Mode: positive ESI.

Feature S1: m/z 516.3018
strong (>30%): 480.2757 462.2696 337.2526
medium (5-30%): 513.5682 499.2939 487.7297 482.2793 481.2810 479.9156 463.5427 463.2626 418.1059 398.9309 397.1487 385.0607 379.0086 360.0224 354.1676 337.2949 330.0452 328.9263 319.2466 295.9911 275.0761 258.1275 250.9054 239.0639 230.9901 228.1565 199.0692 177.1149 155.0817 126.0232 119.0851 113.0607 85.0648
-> Mass differences fit 3 H2O to 462.2696. By mass alone: 119.0851 C9H11+, 85.0648 C5H9O+. Observed at 225 s.

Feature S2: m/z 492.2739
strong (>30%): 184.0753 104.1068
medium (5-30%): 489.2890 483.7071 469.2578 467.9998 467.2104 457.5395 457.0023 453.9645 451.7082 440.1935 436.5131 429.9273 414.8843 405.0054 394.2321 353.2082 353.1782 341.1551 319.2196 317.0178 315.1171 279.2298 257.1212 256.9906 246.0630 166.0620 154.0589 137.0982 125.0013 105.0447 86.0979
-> By mass alone: 105.0447 C6H5N2+, 104.1068 C5H14NO+. Possible markers: 104.1068 (choline). Ranked ion formulas (unconfirmed): C22H42N3O7S+ (score 0.15, explains 69%). Observed at 372 s.

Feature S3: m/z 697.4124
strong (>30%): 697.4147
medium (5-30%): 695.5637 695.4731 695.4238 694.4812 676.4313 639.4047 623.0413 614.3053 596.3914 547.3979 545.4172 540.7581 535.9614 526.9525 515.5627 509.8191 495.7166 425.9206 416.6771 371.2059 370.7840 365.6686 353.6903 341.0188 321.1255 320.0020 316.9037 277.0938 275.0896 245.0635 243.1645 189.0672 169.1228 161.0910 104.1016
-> By mass alone: 169.1228 C10H17O2+, 161.0910 C6H13N2O3+. Observed at 374 s.

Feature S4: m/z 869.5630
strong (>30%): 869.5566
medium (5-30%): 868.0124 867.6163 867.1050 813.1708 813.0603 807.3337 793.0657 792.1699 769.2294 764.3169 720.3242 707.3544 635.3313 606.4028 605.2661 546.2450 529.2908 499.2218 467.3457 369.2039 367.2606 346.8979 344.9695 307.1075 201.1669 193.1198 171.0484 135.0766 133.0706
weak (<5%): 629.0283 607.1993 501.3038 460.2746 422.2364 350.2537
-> Best ion formula, uncertain: C42H86KO15+. This ion alone may not settle the call. Observed at 411 s.

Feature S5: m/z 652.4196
strong (>30%): 184.0730 [C5H15NO4P+]
medium (5-30%): 650.4066 649.4350 633.3657 613.3359 602.1116 595.8715 593.0329 568.3306 525.2740 483.3016 432.2948 [C22H42NO7+] 392.2222 378.1272 286.1508 281.1877 [C13H30O4P+] 277.1135 255.0616 [C8H16O7P+] 245.1411 228.0107 185.0683 166.0645 [C12H8N+] 101.0620 89.9416 86.0952
weak (<5%): 650.4939 628.0244 618.3849 487.2174 477.0374 409.3120 261.0020
-> Best ion formula, uncertain: C32H63NO10P+. Observed at 412 s.

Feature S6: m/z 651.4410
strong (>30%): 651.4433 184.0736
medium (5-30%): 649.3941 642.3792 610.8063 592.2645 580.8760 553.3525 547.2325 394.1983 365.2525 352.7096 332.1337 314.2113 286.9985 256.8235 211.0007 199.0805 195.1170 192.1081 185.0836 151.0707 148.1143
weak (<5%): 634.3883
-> Tentatively the lipid PC 25:1;O (C33H64NO9P, [M+H]+). What was isolated is the M+1 isotope of that ion. Observed at 432 s.
